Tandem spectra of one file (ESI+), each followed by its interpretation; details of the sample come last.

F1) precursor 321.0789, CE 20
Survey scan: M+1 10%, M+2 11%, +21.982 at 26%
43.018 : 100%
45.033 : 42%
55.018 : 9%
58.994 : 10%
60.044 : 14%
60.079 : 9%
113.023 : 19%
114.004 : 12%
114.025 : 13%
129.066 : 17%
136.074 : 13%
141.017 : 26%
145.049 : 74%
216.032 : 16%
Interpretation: Tentative composition C12H17O10+. Confidence 0.59. RT 4.4 min.
Annotated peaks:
43.018 C2H3O+
45.033 C2H5O+
55.018 C3H3O+
113.023 C5H5O3+
141.017 C6H5O4+ (loss of C6H12O6)
145.049 C6H9O4+ (loss of C6H8O6)

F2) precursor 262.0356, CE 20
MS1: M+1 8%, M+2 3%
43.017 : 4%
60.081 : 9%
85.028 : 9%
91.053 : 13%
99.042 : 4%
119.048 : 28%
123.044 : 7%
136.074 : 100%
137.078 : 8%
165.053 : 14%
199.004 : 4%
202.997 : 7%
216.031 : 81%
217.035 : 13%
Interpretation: [M+H]+ of C9H11NO6S, probably tyrosine O-sulfate, NC(Cc1ccc(OS(=O)(=O)O)cc1)C(=O)O. Likely class: Carboxylic acids and derivatives. Confidence 0.74. RT 4.4 min.
Structure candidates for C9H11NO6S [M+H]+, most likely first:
tyrosine O-sulfate, NC(Cc1ccc(OS(=O)(=O)O)cc1)C(=O)O, p=0.74
other, p=0.26
Annotated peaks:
43.017 C2H3O+
85.028 C4H5O2+ (loss of C5H7NO4S)
91.053 C7H7+ benzyl/tropylium
119.048 C8H7O+ (loss of CH5NO5S)
123.044 C7H7O2+ (loss of C2H5NO4S)
136.074 C8H10NO+ tyrosine immonium
165.053 C9H9O3+ (loss of H3NO3S)
199.004 C8H7O4S+ (loss of CH5NO2)
216.031 C8H10NO4S+ (loss of CH2O2)

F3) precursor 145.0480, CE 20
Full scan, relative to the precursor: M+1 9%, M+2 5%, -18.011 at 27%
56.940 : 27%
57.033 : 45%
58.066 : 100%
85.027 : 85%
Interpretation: Composition C6H9O4+; not identified further. Confidence 0.92. RT 4.4 min.
Annotated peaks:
57.033 C3H5O+ (loss of C3H4O3)
85.027 C4H5O2+ (loss of C2H4O2)

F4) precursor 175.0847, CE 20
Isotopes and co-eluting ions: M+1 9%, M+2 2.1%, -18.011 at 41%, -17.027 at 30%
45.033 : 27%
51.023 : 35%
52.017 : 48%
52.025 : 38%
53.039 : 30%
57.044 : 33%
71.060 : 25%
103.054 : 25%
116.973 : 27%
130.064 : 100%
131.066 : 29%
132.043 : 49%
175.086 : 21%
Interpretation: C10H11N2O+; most likely C10H10N2O as [M+H]+. No structure assigned. Confidence 0.77. RT 4.4 min.
Annotated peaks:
45.033 C2H5O+ (loss of C8H6N2)
51.023 C4H3+ (loss of C6H8N2O)
52.017 C3H2N+ (loss of C7H9NO)
53.039 C4H5+ (loss of C6H6N2O)
57.044 C2H5N2+ (loss of C8H6O)
71.060 C3H7N2+ (loss of C7H4O)
103.054 C8H7+ (loss of C2H4N2O)
130.064 C9H8N+ (loss of CH3NO)
132.043 C8H6NO+ (loss of C2H5N)
175.086 C10H11N2O+ (precursor)

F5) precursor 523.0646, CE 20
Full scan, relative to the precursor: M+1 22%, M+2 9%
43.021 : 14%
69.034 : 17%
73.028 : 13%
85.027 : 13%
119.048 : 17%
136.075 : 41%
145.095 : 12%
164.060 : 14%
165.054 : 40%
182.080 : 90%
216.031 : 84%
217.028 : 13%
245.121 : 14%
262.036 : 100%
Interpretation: Composition C18H23N2O12S2+; not identified further. This scan alone may not settle the call. Confidence 0.97. RT 4.4 min.
Annotated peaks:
73.028 C3H5O2+
85.027 C4H5O2+
119.048 C8H7O+
136.075 C8H10NO+
165.054 C9H9O3+
182.080 C9H12NO3+
216.031 C8H10NO4S+
245.121 C15H19NS+•
262.036 C9H12NO6S+

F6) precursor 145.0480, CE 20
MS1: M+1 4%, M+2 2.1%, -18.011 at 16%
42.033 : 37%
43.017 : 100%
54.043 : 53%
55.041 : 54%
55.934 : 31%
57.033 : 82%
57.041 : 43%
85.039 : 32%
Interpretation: Tentative composition C6H9O4+. Much of the strong signal is not assigned to this ion. RT 4.4 min.

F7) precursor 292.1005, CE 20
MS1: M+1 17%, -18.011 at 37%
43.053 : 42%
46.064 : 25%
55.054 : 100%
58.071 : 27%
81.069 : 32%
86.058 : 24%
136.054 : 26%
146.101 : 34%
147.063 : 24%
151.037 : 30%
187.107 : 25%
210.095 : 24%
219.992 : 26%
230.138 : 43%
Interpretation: Tentative composition C11H18NO8+. This scan alone may not settle the call. RT 4.4 min.

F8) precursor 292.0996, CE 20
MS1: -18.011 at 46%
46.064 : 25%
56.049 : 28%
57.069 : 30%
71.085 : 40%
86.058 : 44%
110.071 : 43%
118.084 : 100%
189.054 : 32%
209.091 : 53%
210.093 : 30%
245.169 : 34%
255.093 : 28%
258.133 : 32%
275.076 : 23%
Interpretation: Tentative composition C11H18NO8+. This scan alone may not settle the call. RT 4.4 min.

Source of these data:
Organism: Homo sapiens
MS platform: Bruker TIMS tof MS
Material: urine
Extract: FASP residue (concentrate)
Sample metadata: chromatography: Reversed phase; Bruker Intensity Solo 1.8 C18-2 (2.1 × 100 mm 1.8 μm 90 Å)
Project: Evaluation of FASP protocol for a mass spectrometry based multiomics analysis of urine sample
